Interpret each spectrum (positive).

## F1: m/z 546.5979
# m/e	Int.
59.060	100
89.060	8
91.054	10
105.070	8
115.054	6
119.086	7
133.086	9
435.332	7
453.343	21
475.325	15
Fragments with one fitting formula: 119.086 C9H11+, 115.054 C9H7+, 105.070 C8H9+, 91.054 C7H7+, 89.060 C4H9O2+, 59.060 C2H7N2+. Observed at 594 s.

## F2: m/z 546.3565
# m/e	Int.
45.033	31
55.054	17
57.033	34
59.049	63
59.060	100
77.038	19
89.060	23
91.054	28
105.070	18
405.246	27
Fragments with one fitting formula: 105.070 C8H9+, 91.054 C7H7+, 89.060 C4H9O2+, 77.038 C6H5+, 59.060 C2H7N2+, 59.049 C3H7O+, 57.033 C3H5O+, 55.054 C4H7+, 45.033 C2H5O+. Observed at 613 s.

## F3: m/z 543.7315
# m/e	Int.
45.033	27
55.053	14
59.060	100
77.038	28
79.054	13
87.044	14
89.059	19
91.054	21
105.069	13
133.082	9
Fragments with one fitting formula: 91.054 C7H7+. Observed at 540 s.

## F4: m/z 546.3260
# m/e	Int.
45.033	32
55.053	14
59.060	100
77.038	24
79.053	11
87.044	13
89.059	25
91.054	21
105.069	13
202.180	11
Fragments with one fitting formula: 91.054 C7H7+. Observed at 539 s.

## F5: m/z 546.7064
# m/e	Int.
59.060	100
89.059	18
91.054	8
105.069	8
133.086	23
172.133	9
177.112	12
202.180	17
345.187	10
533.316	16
Fragments with one fitting formula: 91.054 C7H7+. Observed at 538 s.

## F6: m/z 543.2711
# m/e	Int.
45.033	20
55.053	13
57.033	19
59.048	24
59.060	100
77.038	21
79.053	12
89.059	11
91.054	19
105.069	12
Fragments with one fitting formula: 91.054 C7H7+. Observed at 548 s.

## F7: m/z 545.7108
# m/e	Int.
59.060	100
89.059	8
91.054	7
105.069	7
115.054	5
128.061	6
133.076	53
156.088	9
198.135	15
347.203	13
Fragments with one fitting formula: 91.054 C7H7+. Observed at 559 s.

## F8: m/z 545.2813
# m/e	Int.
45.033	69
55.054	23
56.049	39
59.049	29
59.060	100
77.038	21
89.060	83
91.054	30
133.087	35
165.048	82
Tentative composition C23H45O14+. This spectrum alone may not be enough to confirm it. Observed at 609 s.
Structure candidates for C23H44O14 [M+H]+, most likely first: COC(=O)COCCOCCOCCOCCOCCOCCOCCOCCOCCOCC(=O)O 0.33; not listed 0.67
Fragment ions: 45.033 C2H5O+; 55.054 C4H7+; 59.049 C3H7O+; 77.038 C6H5+; 89.060 C4H9O2+; 91.054 C7H7+

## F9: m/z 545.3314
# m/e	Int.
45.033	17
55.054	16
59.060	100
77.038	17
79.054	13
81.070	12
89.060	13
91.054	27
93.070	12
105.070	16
Fragments with one fitting formula: 105.070 C8H9+, 93.070 C7H9+, 91.054 C7H7+, 89.060 C4H9O2+, 81.070 C6H9+, 79.054 C6H7+, 77.038 C6H5+, 59.060 C2H7N2+, 55.054 C4H7+, 45.033 C2H5O+. Observed at 590 s.

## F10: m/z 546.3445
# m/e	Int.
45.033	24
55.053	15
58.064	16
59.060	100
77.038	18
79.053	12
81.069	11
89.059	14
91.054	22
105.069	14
Unknown. Observed at 565 s.

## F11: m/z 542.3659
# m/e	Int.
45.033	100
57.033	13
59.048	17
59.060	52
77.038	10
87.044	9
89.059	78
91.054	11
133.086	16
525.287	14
Fragments with one fitting formula: 91.054 C7H7+. Observed at 552 s.

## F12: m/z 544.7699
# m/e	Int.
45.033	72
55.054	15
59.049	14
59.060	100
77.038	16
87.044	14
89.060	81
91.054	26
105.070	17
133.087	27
Fragments with one fitting formula: 105.070 C8H9+, 91.054 C7H7+, 89.060 C4H9O2+, 87.044 C4H7O2+, 77.038 C6H5+, 59.060 C2H7N2+, 59.049 C3H7O+, 55.054 C4H7+, 45.033 C2H5O+. Observed at 598 s.

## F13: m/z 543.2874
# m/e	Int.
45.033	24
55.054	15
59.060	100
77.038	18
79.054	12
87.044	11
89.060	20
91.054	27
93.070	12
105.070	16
Fragments with one fitting formula: 105.070 C8H9+, 93.070 C7H9+, 91.054 C7H7+, 89.060 C4H9O2+, 87.044 C4H7O2+, 79.054 C6H7+, 77.038 C6H5+, 59.060 C2H7N2+, 55.054 C4H7+, 45.033 C2H5O+. Observed at 588 s.

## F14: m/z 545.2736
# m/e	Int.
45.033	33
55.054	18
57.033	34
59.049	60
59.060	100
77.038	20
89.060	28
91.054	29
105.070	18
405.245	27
Fragments with one fitting formula: 105.070 C8H9+, 91.054 C7H7+, 89.060 C4H9O2+, 77.038 C6H5+, 59.060 C2H7N2+, 59.049 C3H7O+, 57.033 C3H5O+, 55.054 C4H7+. Observed at 612 s.

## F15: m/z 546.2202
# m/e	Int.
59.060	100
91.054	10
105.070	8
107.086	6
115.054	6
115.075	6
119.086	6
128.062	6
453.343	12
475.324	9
Fragments with one fitting formula: 119.086 C9H11+, 115.075 C6H11O2+, 115.054 C9H7+, 107.086 C8H11+, 105.070 C8H9+, 91.054 C7H7+, 59.060 C2H7N2+. Observed at 591 s.

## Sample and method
Source given for the study: Water
Study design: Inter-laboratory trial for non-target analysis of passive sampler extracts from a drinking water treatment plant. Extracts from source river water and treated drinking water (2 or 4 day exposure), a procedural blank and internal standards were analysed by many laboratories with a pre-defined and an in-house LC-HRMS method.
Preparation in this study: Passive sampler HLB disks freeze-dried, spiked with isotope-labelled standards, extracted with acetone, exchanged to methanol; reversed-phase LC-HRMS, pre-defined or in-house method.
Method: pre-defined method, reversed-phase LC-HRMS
Material: river water passive sampler extract
Keywords: Network
Accession: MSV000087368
